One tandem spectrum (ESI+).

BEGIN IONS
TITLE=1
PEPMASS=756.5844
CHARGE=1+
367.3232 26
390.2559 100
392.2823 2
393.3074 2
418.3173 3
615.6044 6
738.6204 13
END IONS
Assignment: A weak lead: PE O-38:3, C43H82NO7P, [M+H]+. This scan alone may not settle the call. Retention time: 59.7 min.
Assigned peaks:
- 615.6044 = C42H79O2+
- 367.3232 = C26H41N+•

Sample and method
Source: Mus musculus
Acquired on: LTQ Orbitrap Velos
Extract: MPLEx chloroform/methanol, lipid phase
Strain: C57BL/6J
Treatment: wild-type West Nile virus
Material: brain cortex
Time: 6 days
Method: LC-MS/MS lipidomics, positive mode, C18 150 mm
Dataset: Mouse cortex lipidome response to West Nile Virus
Keywords: omics, lipidomics, WNV
